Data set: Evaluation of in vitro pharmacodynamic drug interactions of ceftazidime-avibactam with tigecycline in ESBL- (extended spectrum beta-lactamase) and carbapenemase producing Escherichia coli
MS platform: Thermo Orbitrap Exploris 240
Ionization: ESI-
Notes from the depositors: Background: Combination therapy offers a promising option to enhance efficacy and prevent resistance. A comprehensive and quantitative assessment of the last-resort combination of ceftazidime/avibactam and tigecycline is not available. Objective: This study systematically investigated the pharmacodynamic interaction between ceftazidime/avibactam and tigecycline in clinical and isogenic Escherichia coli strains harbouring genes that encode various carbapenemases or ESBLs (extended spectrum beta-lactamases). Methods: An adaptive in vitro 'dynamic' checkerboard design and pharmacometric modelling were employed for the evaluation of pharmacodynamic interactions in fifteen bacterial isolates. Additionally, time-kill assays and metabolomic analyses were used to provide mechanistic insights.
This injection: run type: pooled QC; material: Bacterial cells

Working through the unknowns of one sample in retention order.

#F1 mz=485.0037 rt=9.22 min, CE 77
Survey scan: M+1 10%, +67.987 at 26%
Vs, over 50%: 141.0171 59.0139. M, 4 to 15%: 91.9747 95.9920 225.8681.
Likely salt cluster ion: C12H18O12Na4K-. A better scan would help confirm this. Estimated probability 0.80.

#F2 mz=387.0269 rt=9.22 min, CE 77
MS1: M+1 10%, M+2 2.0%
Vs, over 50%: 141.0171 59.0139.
Likely salt cluster ion: C10H15O10Na4-. Estimated probability 0.95.

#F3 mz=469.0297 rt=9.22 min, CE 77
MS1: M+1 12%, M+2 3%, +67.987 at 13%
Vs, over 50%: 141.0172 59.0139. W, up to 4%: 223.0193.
Likely salt cluster ion: C12H18O12Na5-. Estimated probability 0.92.

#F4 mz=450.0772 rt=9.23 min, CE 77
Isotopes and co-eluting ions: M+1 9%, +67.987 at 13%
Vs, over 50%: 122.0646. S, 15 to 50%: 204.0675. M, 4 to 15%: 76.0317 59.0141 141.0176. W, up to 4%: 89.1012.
Tentative formulas, best first: C22H16N3O6S-, score 0.27; C25H15F3NO2S-, score 0.17.

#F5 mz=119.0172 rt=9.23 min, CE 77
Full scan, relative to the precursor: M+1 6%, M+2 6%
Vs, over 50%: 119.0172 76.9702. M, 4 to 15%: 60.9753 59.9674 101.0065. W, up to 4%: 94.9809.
Tentative composition C4H7O2S-. Class: Sulfonyls. Estimated probability 0.51.
Annotated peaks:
m/z 119.0172 C4H7O2S- (precursor)
m/z 101.0065 C4H5OS- loss of H2O
m/z 76.9702 CHO2S- loss of C3H6
m/z 60.9753 CHOS- loss of C3H6O

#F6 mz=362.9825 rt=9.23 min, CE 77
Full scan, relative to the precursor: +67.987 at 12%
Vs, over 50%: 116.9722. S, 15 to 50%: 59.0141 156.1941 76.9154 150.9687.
Reads as inorganic or metal-containing ion. Estimated probability 0.65.

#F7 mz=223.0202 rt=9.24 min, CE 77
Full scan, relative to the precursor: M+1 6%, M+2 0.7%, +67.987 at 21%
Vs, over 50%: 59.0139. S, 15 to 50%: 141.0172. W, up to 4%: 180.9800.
Likely salt cluster ion: C6H9O6Na2-. Estimated probability 0.97.

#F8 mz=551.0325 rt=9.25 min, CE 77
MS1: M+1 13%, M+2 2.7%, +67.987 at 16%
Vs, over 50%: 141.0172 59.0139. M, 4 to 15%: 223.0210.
Likely salt cluster ion: C14H21O14Na6-. Estimated probability 0.94.

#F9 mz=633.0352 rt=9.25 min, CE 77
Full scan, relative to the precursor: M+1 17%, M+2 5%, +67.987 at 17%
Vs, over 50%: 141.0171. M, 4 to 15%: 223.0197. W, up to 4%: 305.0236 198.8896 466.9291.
Likely salt cluster ion: C16H24O16Na7-. Estimated probability 0.73.

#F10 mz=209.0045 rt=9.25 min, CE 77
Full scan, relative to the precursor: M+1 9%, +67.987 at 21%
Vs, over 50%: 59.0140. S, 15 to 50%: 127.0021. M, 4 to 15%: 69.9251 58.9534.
Likely salt cluster ion: C5H7O6Na2-. Estimated probability 0.96.

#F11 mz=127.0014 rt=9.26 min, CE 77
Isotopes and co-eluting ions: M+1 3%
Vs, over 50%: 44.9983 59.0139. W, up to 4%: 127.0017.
Likely salt cluster ion: C3H4O4Na-. Estimated probability 0.97.

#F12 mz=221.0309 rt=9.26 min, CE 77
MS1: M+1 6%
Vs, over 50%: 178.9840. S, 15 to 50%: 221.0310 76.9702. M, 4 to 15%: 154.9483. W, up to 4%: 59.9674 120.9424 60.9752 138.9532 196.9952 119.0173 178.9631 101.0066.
Reads as inorganic or metal-containing ion. Estimated probability 0.80.

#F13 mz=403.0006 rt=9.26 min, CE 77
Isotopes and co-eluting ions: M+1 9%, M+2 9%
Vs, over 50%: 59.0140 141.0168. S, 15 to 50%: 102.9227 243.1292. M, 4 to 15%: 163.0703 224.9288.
Likely salt cluster ion: C10H15O10Na3K-. Estimated probability 0.97.

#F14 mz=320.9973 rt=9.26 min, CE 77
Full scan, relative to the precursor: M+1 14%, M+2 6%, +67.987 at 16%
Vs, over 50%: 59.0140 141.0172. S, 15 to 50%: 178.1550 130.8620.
Likely salt cluster ion: C8H12O8Na2K-. A better scan would help confirm this. Estimated probability 0.95.

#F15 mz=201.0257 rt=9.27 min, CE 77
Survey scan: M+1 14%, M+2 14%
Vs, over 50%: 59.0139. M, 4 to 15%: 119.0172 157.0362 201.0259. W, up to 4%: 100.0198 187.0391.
Tentative formulas, best first: C5H13O4S2-, score 0.25.

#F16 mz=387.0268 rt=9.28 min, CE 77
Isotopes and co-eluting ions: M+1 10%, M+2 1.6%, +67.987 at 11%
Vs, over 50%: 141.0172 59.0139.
Likely salt cluster ion: C10H15O10Na4-. Estimated probability 0.95.

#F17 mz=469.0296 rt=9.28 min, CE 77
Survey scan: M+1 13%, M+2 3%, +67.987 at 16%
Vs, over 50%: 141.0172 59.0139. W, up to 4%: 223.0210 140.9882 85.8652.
Likely salt cluster ion: C12H18O12Na5-. Estimated probability 0.92.

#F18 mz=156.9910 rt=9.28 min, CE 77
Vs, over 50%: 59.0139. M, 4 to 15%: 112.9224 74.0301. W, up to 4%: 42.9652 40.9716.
Neutral losses: H3PO4 to 59.0139.

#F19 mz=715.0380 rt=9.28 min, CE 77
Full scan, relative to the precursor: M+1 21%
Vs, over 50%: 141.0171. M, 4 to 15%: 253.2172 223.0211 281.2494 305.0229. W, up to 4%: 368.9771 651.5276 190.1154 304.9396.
Likely salt cluster ion: C18H27O18Na8-. Estimated probability 0.65.
